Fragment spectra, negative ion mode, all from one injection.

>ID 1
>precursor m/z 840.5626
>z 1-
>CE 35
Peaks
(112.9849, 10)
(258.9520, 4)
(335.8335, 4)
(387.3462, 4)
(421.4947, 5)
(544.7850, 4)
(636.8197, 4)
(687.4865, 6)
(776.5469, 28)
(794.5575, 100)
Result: Precursor loses CH2O2 to 794.5575. No formula scored well. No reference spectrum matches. The spectrum may be mixed. RT = 10.0 min

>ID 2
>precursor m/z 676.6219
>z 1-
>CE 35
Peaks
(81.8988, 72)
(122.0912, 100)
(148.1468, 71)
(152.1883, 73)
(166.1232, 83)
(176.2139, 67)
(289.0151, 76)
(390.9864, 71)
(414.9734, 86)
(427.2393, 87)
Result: Tentative composition C43H82NO4-. This scan alone may not settle the call. Some main peaks are unassigned, so the spectrum may be mixed. RT = 9.8 min

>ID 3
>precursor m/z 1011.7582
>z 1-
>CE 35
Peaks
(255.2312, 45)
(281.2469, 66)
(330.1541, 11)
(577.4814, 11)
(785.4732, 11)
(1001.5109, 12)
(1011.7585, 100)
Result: Tentative composition C58H108O11P-. (p = 0.57). RT = 10.0 min.
Assigned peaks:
1011.7585 C58H108O11P- precursor
577.4814 C36H65O5-
281.2469 C18H33O2-
255.2312 C16H31O2-
Structure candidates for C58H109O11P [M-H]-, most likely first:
16% CCCCCCCCC=CCCCCCCCC(=O)OCC(COP(=O)(O)OCC(O)COC(=O)CCCCCCCCCCCCCCC)OC(=O)CCCCCCCC=CCCCCCCCC
8% CCCCC=CCCCCCCCC(=O)OC(CO)COP(=O)(O)OCC(COC(=O)CCCCCCCCCCCCCCC)OC(=O)CCCCCCCCCCCC=CCCCCCCCC
7% CCCCCCCCC=CCCCCCCCC(=O)OC(CO)COP(=O)(O)OCC(COC(=O)CCCCCCCCCCCCCCC)OC(=O)CCCCCCCC=CCCCCCCCC
5% CCCCC=CCCCCCCCC(=O)OCC(COP(=O)(O)OCC(CO)OC(=O)CCCCCCCCCCCCCCC)OC(=O)CCCCCCCCCCCC=CCCCCCCCC
4% CCCCC=CCCCCCCCC(=O)OCC(COP(=O)(O)OCC(CO)OC(=O)CCCCCCCC=CCCCCCCCC)OC(=O)CCCCCCCCCCCCCCCCCCC
60% not listed

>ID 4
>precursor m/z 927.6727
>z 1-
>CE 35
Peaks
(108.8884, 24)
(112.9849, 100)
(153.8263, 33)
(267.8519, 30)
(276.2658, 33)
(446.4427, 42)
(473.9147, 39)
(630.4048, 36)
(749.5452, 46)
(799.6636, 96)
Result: Ion formula C49H97N2NaO10P-; adduct and structure open. Another ion of the same compound would help confirm this. RT = 9.6 min

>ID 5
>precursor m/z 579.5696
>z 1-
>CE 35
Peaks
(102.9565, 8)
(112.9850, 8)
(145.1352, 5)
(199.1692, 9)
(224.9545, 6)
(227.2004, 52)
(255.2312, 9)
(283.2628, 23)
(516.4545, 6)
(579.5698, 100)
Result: Ion C38H75O3-, likely [M-H]- of C38H76O3; structure open. Class: Fatty Acyls. (p = 0.75). RT = 9.8 min.
Assigned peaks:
579.5698 C38H75O3- precursor
283.2628 C18H35O2-
255.2312 C16H31O2-
227.2004 C14H27O2-
199.1692 C12H23O2-
Structure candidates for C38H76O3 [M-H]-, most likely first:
4% 20-hydroxyicosyl octadecanoate, CCCCCCCCCCCCCCCCCC(=O)OCCCCCCCCCCCCCCCCCCCCO
4% 12-hydroxyoctadecyl icosanoate, CCCCCCCCCCCCCCCCCCCC(=O)OCCCCCCCCCCCC(O)CCCCCC
4% CCCCCCCCCCCC(=O)OCCCCCCCCCCCCCCCCCC(O)CCCCCCCC (in silico)
4% CCCCCCCCCCCCCC(=O)OCCCCCCCCCCCCCCCCCCCCCCCCO (in silico)
84% not listed

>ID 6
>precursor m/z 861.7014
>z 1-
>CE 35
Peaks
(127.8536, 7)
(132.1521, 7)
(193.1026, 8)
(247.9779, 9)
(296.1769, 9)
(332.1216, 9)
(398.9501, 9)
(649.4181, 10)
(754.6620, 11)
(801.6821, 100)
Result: [M+HCOO]- of SM 42:0;O2, C47H97N2O6P. This scan alone may not settle the call. (p = 0.92). RT = 9.9 min.
Assigned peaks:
801.6821 C46H94N2O6P-
193.1026 C15H13-

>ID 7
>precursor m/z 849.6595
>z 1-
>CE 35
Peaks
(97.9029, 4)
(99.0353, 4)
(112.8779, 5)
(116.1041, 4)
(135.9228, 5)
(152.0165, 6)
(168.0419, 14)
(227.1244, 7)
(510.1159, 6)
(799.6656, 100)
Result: Tentatively the lipid SM 42:1;O2 (C47H95N2O6P, [M+Cl]-). This scan alone may not settle the call. (p = 0.66). RT = 9.6 min

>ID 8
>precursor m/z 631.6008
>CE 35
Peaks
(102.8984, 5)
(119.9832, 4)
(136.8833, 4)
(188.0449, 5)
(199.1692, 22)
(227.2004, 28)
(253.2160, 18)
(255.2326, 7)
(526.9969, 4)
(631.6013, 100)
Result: Tentative formulas, best first: C42H79O3- 0.79; C37H79N2O5- 0.09. If right, neutral C42H80O3, [M-H]-. If C42H79O3-: fragment formulas: 255.2326 C16H31O2-, 253.2160 C16H29O2-, 227.2004 C14H27O2-, 199.1692 C12H23O2-. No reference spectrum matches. RT = 9.8 min

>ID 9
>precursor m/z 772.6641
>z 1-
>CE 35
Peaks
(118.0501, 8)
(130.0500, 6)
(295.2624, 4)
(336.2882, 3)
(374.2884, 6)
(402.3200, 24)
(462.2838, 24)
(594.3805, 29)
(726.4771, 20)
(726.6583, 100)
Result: Tentative composition C45H90NO8-. Class: Sphingolipids. (p = 0.89). RT = 10.0 min.
Assigned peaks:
726.6583 C44H88NO6-
402.3200 C22H44NO5-
374.2884 C20H40NO5-
130.0500 C5H8NO3-
118.0501 C4H8NO3-

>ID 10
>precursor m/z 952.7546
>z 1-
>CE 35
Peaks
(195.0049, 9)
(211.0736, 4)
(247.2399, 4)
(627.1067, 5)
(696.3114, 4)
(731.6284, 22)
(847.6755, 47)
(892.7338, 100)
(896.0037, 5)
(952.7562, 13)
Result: Tentative composition C63H99O6-. What was isolated is the M+1 isotope of that ion. (p = 0.61). RT = 9.8 min

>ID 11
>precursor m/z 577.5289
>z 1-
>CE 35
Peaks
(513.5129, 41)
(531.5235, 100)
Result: Reads as inorganic or metal-containing ion. (p = 0.80). RT = 10.0 min

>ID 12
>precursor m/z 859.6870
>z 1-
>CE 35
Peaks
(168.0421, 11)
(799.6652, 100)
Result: Probably SM 42:1;O2, C47H95N2O6P, as [M+HCOO]-. (p = 0.74). RT = 9.6 min.
Assigned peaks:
799.6652 C46H92N2O6P-
168.0421 C4H11NO4P-

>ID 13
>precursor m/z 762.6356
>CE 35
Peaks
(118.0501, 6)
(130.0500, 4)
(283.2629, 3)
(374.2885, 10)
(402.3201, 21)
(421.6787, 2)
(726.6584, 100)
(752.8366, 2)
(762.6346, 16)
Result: Tentatively the lipid Cer 44:0;O5 (C44H89NO6, [M+Cl]-). (p = 0.63). RT = 10.0 min.
Assigned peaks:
762.6346 C44H89ClNO6- precursor
726.6584 C44H88NO6-
402.3201 C22H44NO5-
374.2885 C20H40NO5-
130.0500 C5H8NO3-
118.0501 C4H8NO3-

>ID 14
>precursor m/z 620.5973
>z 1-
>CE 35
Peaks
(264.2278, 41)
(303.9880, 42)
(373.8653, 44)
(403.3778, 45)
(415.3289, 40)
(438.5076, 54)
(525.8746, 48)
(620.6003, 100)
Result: Ion formula C40H78NO3-; adduct and structure open. This scan alone may not settle the call. Some main peaks are unassigned, so the spectrum may be mixed. RT = 9.9 min

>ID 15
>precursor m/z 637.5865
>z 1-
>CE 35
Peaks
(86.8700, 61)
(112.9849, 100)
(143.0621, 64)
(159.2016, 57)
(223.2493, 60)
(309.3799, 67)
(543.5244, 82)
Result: Tentative composition C39H77N2O4-. This scan alone may not settle the call. Some main peaks are unassigned, so the spectrum may be mixed. RT = 9.6 min

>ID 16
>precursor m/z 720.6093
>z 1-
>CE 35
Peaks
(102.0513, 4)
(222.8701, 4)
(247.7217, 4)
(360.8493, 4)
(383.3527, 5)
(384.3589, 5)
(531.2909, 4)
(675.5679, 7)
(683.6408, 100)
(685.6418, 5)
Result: Probably Cer 42:0;O4, C42H85NO5, as [M+Cl]-. What was isolated is the M+2 isotope of that ion. (p = 0.82). RT = 10.0 min

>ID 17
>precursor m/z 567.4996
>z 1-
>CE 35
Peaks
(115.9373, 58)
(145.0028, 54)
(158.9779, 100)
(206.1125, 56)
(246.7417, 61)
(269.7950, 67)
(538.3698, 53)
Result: Reads as inorganic or metal-containing ion. (p = 0.65). RT = 10.0 min

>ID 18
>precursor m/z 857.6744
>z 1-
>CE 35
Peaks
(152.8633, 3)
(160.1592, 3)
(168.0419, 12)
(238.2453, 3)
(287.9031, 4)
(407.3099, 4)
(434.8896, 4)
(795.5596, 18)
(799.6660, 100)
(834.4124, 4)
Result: Probably SM 41:2;O2, C46H91N2O6P, as [M+CH3COO]-. (p = 0.77). RT = 9.6 min.
Assigned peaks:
799.6660 C46H92N2O6P-
168.0419 C4H11NO4P-

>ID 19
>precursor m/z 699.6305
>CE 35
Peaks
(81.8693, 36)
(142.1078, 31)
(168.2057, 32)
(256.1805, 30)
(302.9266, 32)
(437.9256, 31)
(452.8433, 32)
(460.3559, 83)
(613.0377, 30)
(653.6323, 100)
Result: Tentative composition C42H84NO6-. What was isolated is the M+1 isotope of that ion. The spectrum may be mixed. RT = 9.9 min

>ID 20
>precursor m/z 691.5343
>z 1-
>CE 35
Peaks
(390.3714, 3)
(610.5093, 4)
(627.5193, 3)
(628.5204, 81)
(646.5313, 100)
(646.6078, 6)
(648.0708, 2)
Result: Tentative formulas, best first: C39H71N4O6- 0.08. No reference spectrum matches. RT = 9.8 min

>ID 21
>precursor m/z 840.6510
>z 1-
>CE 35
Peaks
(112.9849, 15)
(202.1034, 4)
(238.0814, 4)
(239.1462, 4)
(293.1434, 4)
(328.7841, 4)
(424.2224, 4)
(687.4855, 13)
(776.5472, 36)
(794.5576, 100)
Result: Tentative composition C46H91NNaO10-. Another ion of the same compound would help confirm this. Some main peaks are unassigned, so the spectrum may be mixed. The spectrum may be mixed. RT = 10.0 min

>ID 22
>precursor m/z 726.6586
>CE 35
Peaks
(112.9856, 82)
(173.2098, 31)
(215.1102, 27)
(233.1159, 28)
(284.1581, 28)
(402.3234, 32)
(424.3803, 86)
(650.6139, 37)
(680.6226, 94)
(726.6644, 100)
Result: Probably Cer 44:0;O5, C44H89NO6, as [M-H]-. Another ion of the same compound would help confirm this. (p = 0.79) The spectrum may be mixed. RT = 10.0 min.
Assigned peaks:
726.6644 C44H88NO6- precursor
680.6226 C42H82NO5-
424.3803 C26H50NO3-
402.3234 C22H44NO5-
233.1159 C14H17O3-

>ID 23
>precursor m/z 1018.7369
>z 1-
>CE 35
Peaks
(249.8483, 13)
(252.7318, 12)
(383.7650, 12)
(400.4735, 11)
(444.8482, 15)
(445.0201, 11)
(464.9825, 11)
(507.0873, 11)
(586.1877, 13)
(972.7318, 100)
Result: Ion formula C55H104NO15-; adduct and structure open. This scan alone may not settle the call. RT = 9.6 min

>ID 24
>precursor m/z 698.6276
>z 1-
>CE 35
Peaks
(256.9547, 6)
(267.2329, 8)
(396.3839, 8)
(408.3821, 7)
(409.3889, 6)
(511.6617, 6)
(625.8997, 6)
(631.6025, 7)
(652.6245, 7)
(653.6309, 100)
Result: Tentative composition C42H84NO6-. Class: Sphingolipids. (p = 0.86). RT = 9.8 min.
Assigned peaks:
652.6245 C41H82NO4-
408.3821 C26H50NO2-
396.3839 C25H50NO2-
267.2329 C17H31O2-

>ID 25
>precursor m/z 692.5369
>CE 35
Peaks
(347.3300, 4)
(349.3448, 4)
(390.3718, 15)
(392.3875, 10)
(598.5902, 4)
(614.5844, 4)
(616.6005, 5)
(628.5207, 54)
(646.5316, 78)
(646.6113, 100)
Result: Reads as inorganic or metal-containing ion. This scan alone may not settle the call. (p = 0.78) The spectrum may be mixed. RT = 10.0 min

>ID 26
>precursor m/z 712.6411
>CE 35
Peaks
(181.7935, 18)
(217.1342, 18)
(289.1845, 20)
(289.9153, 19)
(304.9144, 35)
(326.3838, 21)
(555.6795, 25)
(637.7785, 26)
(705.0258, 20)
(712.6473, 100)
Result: Tentative composition C43H86NO6-. This scan alone may not settle the call. Some main peaks are unassigned, so the spectrum may be mixed. RT = 9.7 min

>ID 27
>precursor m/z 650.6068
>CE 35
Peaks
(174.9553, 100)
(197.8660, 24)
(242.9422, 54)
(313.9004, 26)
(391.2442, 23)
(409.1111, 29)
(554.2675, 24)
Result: Reads as inorganic or metal-containing ion. (p = 0.65). RT = 9.9 min

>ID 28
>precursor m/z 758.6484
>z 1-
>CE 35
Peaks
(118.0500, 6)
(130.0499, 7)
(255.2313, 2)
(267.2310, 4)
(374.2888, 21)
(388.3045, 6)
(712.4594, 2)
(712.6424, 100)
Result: Tentative composition C44H88NO8-. Class: Sphingolipids. (p = 0.78). RT = 9.7 min.
Assigned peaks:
712.6424 C43H86NO6-
388.3045 C21H42NO5-
374.2888 C20H40NO5-
267.2310 C17H31O2-
130.0499 C5H8NO3-
118.0500 C4H8NO3-

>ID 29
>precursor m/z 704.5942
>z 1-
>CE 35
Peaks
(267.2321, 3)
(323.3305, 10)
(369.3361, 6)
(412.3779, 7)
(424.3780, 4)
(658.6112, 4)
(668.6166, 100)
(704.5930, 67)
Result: Probably Cer 41:0;O4, C41H83NO5, as [M+Cl]-. (p = 0.73). RT = 9.7 min.
Assigned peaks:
704.5930 C41H83ClNO5- precursor
668.6166 C41H82NO5-
412.3779 C25H50NO3-
369.3361 C23H45O3-
323.3305 C22H43O-

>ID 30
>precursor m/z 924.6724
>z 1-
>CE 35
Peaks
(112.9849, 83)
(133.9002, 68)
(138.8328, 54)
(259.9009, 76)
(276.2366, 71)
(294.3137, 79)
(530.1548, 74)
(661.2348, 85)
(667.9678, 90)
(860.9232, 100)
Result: Tentative composition C50H95NNaO12-. Another ion of the same compound would help confirm this. Some main peaks are unassigned, so the spectrum may be mixed. RT = 9.8 min

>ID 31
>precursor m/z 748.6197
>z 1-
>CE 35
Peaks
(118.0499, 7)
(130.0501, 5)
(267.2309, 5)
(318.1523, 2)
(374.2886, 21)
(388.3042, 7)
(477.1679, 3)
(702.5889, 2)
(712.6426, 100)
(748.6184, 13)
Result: Tentatively the lipid Cer 43:0;O5 (C43H87NO6, [M+Cl]-). (p = 0.63). RT = 9.7 min.
Assigned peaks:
748.6184 C43H87ClNO6- precursor
712.6426 C43H86NO6-
388.3042 C21H42NO5-
374.2886 C20H40NO5-
267.2309 C17H31O2-
130.0501 C5H8NO3-
118.0499 C4H8NO3-

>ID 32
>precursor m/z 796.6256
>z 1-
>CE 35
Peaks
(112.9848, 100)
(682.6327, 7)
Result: Tentative composition C44H87NNaO9-. Another ion of the same compound would help confirm this. (p = 0.70). RT = 9.9 min.
Assigned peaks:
682.6327 C42H84NO5-
112.9848 C2H2NaO4-

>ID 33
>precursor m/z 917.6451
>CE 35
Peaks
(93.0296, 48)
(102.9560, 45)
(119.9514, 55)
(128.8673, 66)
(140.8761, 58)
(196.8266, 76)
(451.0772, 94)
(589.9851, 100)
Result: Tentative composition C48H96ClN2NaO8P-. Another ion of the same compound would help confirm this. Some main peaks are unassigned, so the spectrum may be mixed. RT = 9.7 min

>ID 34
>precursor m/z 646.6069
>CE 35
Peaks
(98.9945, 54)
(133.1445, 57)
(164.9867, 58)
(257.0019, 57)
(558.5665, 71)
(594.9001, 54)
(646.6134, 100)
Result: Tentative composition C42H80NO3-. This scan alone may not settle the call. Some main peaks are unassigned, so the spectrum may be mixed. The spectrum may be mixed. RT = 9.9 min

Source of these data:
Organism: Homo sapiens
Instrument: Obitrap ID-X Tribrid
Sample metadata: material: tibial bone; time: 219 days post-mortem; method: HILIC, negative ESI, metabolomics; clinical group: deceased body donor; decomposition stage: Skeletonised
Dataset: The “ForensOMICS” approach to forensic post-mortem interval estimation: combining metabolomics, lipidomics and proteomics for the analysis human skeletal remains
